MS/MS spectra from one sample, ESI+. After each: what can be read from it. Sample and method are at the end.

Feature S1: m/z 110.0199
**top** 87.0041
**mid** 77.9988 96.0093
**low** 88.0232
Reads as magnesium adduct ion (MgC2H4N3O+). Observed at 315 s.

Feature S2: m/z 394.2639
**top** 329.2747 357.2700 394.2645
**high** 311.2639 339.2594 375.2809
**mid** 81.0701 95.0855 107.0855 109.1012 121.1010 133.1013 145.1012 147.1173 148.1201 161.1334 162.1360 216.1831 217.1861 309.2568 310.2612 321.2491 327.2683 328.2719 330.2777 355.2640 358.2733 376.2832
Low-mass fragments fit 161.1334 C12H17+, 147.1173 C11H15+, 145.1012 C11H13+, 133.1013 C10H13+, 121.1010 C9H13+, 109.1012 C8H13+, 107.0855 C8H11+, 95.0855 C7H11+, 81.0701 C6H9+. Formula: undetermined. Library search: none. Observed at 316 s.

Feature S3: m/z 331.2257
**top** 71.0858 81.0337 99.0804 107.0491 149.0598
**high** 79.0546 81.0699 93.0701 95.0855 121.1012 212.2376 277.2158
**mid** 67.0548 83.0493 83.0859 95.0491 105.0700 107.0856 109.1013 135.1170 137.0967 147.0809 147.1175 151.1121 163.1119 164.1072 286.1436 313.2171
Likely formula C21H30O3 ([M+H]+, ion C21H31O3+). Observed at 319 s.
Assigned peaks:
- 67.0548: C5H7+
- 71.0858: C5H11+
- 79.0546: C6H7+
- 81.0337: C5H5O+
- 81.0699: C6H9+
- 83.0493: C5H7O+
- 83.0859: C6H11+
- 93.0701: C7H9+
- 95.0491: C6H7O+
- 95.0855: C7H11+
- 99.0804: C6H11O+
- 105.0700: C8H9+
- 107.0491: C7H7O+
- 107.0856: C8H11+
- 109.1013: C8H13+
- 121.1012: C9H13+
- 135.1170: C10H15+
- 137.0967: C9H13O+
- 147.0809: C10H11O+
- 147.1175: C11H15+
- 149.0598: C9H9O2+
- 151.1121: C10H15O+
- 163.1119: C11H15O+
- 277.2158: C18H29O2+ loss of C3H2O
- 313.2171: C21H29O2+ loss of H2O

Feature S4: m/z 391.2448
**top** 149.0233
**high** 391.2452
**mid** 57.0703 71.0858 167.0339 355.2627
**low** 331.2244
Best ion formula, uncertain: C21H36NaO5+. Another ion of the same compound would help confirm this. Observed at 321 s.
Assigned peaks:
- 57.0703: C4H9+
- 71.0858: C5H11+
- 149.0233: C8H5O3+
- 167.0339: C8H7O4+
- 331.2244: C19H32NaO3+ loss of C2H4O2
- 391.2452: C21H36NaO5+ precursor

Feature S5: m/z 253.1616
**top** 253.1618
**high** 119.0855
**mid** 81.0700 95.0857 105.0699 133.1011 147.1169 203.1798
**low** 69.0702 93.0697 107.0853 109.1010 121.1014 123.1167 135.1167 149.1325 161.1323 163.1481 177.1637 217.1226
Best ion formula, uncertain: C15H25OS+. Observed at 322 s.
Assigned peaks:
- 69.0702: C5H9+
- 81.0700: C6H9+
- 93.0697: C7H9+
- 95.0857: C7H11+
- 105.0699: C8H9+
- 107.0853: C8H11+
- 109.1010: C8H13+
- 119.0855: C9H11+
- 121.1014: C9H13+
- 123.1167: C9H15+
- 133.1011: C10H13+
- 135.1167: C10H15+
- 147.1169: C11H15+
- 149.1325: C11H17+
- 161.1323: C12H17+ loss of C3H8OS
- 163.1481: C12H19+ loss of C3H6OS
- 177.1637: C13H21+ loss of C2H4OS
- 203.1798: C15H23+ loss of H2OS
- 253.1618: C15H25OS+ precursor

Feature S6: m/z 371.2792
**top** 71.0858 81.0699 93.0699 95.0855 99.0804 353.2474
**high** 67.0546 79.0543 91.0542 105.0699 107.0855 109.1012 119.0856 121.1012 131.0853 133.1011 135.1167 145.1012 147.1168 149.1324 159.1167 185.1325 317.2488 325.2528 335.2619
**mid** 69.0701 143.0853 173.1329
Best ion formula, uncertain: C21H39O5+. This spectrum alone may not be enough to confirm it. Observed at 322 s.
Assigned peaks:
- 67.0546: C5H7+
- 69.0701: C5H9+
- 71.0858: C5H11+
- 79.0543: C6H7+
- 81.0699: C6H9+
- 91.0542: C7H7+
- 93.0699: C7H9+
- 95.0855: C7H11+
- 99.0804: C6H11O+
- 105.0699: C8H9+
- 107.0855: C8H11+
- 109.1012: C8H13+
- 119.0856: C9H11+
- 121.1012: C9H13+
- 131.0853: C10H11+
- 133.1011: C10H13+
- 135.1167: C10H15+
- 143.0853: C11H11+
- 145.1012: C11H13+
- 147.1168: C11H15+
- 149.1324: C11H17+
- 159.1167: C12H15+
- 173.1329: C13H17+
- 185.1325: C14H17+
- 317.2488: C21H33O2+ loss of 3 H2O

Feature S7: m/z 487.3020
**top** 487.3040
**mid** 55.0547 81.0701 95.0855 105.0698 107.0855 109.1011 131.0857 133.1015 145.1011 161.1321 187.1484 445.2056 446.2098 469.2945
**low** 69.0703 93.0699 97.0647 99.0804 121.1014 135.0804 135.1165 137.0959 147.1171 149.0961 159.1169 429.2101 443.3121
Best ion formula, uncertain: C27H44NaO6+. Observed at 323 s.
Assigned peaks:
- 55.0547: C4H7+
- 69.0703: C5H9+
- 81.0701: C6H9+
- 93.0699: C7H9+
- 95.0855: C7H11+
- 97.0647: C6H9O+
- 99.0804: C6H11O+
- 105.0698: C8H9+
- 107.0855: C8H11+
- 109.1011: C8H13+
- 121.1014: C9H13+
- 131.0857: C10H11+
- 133.1015: C10H13+
- 135.0804: C9H11O+
- 135.1165: C10H15+
- 137.0959: C9H13O+
- 145.1011: C11H13+
- 147.1171: C11H15+
- 149.0961: C10H13O+
- 159.1169: C12H15+
- 161.1321: C12H17+
- 187.1484: C14H19+
- 443.3121: C26H44NaO4+ loss of CO2
- 469.2945: C27H42NaO5+ loss of H2O
- 487.3040: C27H44NaO6+ precursor

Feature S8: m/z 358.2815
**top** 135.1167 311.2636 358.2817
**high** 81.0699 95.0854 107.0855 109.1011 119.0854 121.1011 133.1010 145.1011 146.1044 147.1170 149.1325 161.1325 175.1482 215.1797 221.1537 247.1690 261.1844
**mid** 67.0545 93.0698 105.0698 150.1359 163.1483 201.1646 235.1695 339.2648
Best ion formula, uncertain: C24H37O2+. What was isolated is the M+1 isotope of that ion. Observed at 324 s.

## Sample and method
Organism or sample type: Homo sapiens
Instrument: Q Exactive
Preparation in this study: Fecal samples (200 mg in 1 ml) extracted and analysed by C18 reversed-phase UHPLC on a Thermo Q Exactive in positive mode.
Method: C18 RP UHPLC positive, Q Exactive
Treatment: stored dry (no buffer)
Material: stool
Title: Neurogerm Core buffer-stored samples.
Keywords: GNPS, Metabolomics, Stool, Feces, Buffered, Optimization
